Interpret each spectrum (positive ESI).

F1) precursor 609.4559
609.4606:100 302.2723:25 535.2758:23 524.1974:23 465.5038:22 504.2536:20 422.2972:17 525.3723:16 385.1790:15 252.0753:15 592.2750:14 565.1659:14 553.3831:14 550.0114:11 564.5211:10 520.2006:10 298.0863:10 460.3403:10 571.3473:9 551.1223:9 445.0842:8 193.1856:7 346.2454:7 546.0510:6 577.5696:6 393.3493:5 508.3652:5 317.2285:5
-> Tentative composition C36H62N2NaO4+. Another ion of the same compound would help confirm this. Some main peaks are unassigned, so the spectrum may be mixed. RT = 693 s

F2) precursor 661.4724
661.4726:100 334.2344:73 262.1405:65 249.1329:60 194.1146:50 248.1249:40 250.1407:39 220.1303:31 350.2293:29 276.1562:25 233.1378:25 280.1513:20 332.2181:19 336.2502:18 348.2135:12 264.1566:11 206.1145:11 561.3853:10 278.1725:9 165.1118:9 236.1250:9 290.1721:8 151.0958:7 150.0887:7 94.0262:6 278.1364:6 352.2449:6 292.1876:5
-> Ranked ion formulas (unconfirmed): C36H66N2NaO7+, score 0.30. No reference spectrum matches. RT = 700 s

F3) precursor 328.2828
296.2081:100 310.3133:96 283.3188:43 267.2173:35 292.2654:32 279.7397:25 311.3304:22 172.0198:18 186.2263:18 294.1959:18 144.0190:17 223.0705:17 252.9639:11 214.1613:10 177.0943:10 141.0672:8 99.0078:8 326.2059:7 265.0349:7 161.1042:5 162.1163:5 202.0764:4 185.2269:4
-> Tentative composition C19H38NO3+. Some main peaks are unassigned, so the spectrum may be mixed. RT = 711 s

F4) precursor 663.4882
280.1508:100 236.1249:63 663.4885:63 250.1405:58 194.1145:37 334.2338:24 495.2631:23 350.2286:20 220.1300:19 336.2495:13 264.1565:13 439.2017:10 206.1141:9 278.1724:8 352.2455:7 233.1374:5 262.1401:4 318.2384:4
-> Ranked ion formulas (unconfirmed): C36H68N2NaO7+, score 0.25. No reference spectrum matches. RT = 743 s

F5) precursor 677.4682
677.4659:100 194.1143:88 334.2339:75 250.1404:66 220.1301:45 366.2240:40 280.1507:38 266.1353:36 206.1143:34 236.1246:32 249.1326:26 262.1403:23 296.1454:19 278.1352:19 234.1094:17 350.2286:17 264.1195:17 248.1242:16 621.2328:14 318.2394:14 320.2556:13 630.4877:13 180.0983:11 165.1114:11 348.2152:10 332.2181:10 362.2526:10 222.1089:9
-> Ranked ion formulas (unconfirmed): C38H65N2O8+, score 0.16. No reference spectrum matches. RT = 783 s

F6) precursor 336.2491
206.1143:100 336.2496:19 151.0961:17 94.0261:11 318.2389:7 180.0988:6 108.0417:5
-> Ranked ion formulas (unconfirmed): C18H35NNaO3+, score 0.08. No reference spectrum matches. RT = 803 s

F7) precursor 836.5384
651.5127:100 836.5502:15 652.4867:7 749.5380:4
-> C46H79NO10P+; most likely C46H78NO10P as [M+H]+. No structure assigned. This scan alone may not settle the call. RT = 808 s

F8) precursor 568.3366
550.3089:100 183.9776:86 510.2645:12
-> Tentative composition C30H51NO7P+. Another ion of the same compound would help confirm this. RT = 835 s

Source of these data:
Source: Mus musculus
Instrument: LTQ Orbitrap Velos
Study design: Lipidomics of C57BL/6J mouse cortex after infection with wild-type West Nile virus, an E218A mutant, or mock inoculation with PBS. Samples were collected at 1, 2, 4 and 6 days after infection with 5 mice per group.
Material: brain cortex
Time: 6 days
Extract: MPLEx chloroform/methanol, lipid phase
Treatment: mock (PBS)
Strain: C57BL/6J
Method: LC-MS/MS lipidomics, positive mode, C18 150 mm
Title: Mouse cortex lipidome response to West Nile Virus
